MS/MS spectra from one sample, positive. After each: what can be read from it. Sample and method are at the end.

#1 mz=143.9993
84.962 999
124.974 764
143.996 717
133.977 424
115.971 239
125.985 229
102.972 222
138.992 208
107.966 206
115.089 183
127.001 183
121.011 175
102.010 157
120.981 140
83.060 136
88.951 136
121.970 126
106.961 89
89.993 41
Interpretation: Reads as inorganic or metal-containing ion. (p = 0.80). Elutes at 1.6 min.

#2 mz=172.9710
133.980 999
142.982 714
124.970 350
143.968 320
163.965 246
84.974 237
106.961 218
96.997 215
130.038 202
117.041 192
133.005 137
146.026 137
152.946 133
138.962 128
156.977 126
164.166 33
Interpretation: Reads as inorganic or metal-containing ion. A better scan would help confirm this. (p = 0.73). Elutes at 1.7 min.

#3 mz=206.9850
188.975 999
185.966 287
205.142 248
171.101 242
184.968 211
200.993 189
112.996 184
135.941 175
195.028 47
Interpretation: Reads as inorganic or metal-containing ion. A better scan would help confirm this. (p = 0.74). Elutes at 1.7 min.

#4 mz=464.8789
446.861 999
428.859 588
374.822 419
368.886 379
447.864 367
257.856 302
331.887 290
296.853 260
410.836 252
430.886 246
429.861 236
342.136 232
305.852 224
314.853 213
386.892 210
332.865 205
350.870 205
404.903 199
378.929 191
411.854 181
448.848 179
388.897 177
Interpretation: Precursor loses 2 H2O to 428.859. Elutes at 1.7 min.

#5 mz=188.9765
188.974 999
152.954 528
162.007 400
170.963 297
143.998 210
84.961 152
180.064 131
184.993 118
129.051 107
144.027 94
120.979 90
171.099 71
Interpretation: Reads as inorganic or metal-containing ion. A better scan would help confirm this. (p = 0.76). Elutes at 1.7 min.

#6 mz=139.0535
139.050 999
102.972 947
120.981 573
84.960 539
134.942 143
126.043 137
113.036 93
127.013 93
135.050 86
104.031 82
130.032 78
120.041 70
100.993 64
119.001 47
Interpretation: Reads as inorganic or metal-containing ion. (p = 0.80). Elutes at 1.8 min.

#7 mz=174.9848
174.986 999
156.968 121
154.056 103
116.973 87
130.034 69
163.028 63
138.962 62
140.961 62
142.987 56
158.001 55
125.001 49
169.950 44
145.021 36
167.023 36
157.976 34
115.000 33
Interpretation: Reads as inorganic or metal-containing ion. A better scan would help confirm this. (p = 0.52). Elutes at 1.9 min.

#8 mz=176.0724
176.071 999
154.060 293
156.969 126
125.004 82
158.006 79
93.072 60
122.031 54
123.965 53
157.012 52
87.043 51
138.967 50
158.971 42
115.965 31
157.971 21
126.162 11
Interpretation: Small ions: 93.072 C7H9+, 87.043 C4H7O2+. Elutes at 1.9 min.

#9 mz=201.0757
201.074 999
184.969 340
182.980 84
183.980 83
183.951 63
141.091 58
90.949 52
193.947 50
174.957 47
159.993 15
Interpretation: Reads as inorganic or metal-containing ion. A better scan would help confirm this. (p = 0.70). Elutes at 1.9 min.

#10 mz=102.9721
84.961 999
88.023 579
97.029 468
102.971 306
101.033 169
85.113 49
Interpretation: Reads as inorganic or metal-containing ion. A better scan would help confirm this. (p = 0.64). Elutes at 1.9 min.

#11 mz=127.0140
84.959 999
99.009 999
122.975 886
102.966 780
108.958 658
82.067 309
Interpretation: Reads as inorganic or metal-containing ion. A better scan would help confirm this. (p = 0.55). Elutes at 2.0 min.

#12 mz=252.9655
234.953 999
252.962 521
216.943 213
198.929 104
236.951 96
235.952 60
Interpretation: Reads as inorganic or metal-containing ion. (p = 0.80). Elutes at 2.0 min.

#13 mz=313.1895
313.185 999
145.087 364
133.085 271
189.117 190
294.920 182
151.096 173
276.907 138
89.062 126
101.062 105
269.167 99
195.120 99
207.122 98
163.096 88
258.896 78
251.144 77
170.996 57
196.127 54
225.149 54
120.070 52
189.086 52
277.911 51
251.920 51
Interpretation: Ion formula probably C13H29O8+. A better scan would help confirm this. Elutes at 2.0 min.

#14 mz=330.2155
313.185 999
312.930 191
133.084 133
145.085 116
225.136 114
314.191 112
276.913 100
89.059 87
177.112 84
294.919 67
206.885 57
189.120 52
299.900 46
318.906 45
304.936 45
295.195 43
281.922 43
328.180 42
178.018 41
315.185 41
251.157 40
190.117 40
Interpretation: Small ions: 89.059 C4H9O2+. Elutes at 2.0 min.

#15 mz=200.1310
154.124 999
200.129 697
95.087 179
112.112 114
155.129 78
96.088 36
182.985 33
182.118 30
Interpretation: Likely formula C10H17NO3 ([M+H]+, ion C10H18NO3+). (p = 0.84). Elutes at 2.1 min.
Candidates for C10H17NO3 [M+H]+, with the chance of each: 1-acetamido-4-methylcyclohexane-1-carboxylic acid, CC(=O)NC1(C(=O)O)CCC(C)CC1 (0.15) | none of these (0.85)
Peaks: 200.129 C10H18NO3+ (precursor) | 154.124 C9H16NO+ loss of CH2O2 | 112.112 C7H14N+ loss of C3H4O3 | 95.087 C7H11+

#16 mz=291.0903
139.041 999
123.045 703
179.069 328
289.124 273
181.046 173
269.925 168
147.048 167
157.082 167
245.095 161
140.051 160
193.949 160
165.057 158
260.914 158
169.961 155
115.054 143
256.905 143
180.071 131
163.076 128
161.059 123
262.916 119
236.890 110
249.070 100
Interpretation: The ion is C15H15O6+. A better scan would help confirm this. Elutes at 2.1 min.

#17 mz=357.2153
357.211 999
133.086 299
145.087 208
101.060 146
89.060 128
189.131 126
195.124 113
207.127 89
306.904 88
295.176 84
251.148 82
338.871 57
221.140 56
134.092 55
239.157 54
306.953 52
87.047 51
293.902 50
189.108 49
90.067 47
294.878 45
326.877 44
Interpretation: Ion formula probably C15H33O9+. A better scan would help confirm this. Elutes at 2.2 min.

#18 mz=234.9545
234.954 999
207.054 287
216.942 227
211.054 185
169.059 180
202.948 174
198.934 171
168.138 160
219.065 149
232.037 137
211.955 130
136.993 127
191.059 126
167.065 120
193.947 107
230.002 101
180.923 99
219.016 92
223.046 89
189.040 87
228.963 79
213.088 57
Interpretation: Precursor loses 2 H2O to 198.934, 3 H2O to 180.923. Elutes at 2.2 min.

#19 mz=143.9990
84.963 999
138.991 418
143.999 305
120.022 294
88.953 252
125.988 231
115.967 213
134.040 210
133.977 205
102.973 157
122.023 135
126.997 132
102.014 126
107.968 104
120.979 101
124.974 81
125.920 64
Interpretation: Ion formula probably C3H8Cl2NO+. A better scan would help confirm this. Elutes at 2.2 min.

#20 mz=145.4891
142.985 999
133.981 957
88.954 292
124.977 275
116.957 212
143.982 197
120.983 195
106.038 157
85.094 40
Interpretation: Reads as inorganic or metal-containing ion. (p = 0.80). Elutes at 2.3 min.

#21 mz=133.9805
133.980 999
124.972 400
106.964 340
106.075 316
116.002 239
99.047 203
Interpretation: Reads as inorganic or metal-containing ion. A better scan would help confirm this. (p = 0.74). Elutes at 2.3 min.

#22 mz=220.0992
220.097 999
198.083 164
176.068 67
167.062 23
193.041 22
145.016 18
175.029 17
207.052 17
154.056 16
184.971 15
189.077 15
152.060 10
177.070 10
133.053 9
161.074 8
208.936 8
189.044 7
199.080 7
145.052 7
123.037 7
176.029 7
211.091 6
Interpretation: Ion formula probably C12H14NO3+. A better scan would help confirm this. Elutes at 2.4 min.

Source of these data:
Organism or sample type: Homo sapiens
Instrument: maXis
Extract: ethanol-water 1:1
Method: C18 reverse phase, ESI positive, maXis
Clinical group: healthy
Material: facial skin swab
Dataset: Shiseido skin samples
Tags: skin, beauty products
